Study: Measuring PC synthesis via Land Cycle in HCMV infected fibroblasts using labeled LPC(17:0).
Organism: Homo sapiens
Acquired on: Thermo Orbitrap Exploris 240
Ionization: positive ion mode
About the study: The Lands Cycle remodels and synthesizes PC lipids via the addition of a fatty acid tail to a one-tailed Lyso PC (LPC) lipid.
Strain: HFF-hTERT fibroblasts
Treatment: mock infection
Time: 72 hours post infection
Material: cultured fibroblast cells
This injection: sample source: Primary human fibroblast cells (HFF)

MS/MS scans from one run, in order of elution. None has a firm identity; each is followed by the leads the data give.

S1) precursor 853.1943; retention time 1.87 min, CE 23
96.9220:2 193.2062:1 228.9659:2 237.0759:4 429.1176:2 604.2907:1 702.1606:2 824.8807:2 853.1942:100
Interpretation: Best ion formula, uncertain: C42H38NaO18+. This ion alone may not settle the call.

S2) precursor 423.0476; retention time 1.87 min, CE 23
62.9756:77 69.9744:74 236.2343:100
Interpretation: Best ion formula, uncertain: C20H16KO8+. This ion alone may not settle the call.

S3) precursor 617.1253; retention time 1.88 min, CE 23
80.8953:2 121.0934:2 133.0862:2[C6H13O3+] 165.8625:2 215.0315:11[C10H8NaO4+] 221.9338:2 237.0758:3[C12H13O5+] 277.2829:2 565.0829:2 617.1229:100[C30H26NaO13+ (precursor)]
Interpretation: Composition C30H26NaO13+; not identified further. This scan alone may not settle the call.
Structure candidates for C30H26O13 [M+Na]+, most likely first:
Tiliroside, O=C(C=Cc1ccc(O)cc1)OCC1OC(Oc2c(-c3ccc(O)cc3)oc3cc(O)cc(O)c3c2=O)C(O)C(O)C1O, p=17%
none of these, p=83%
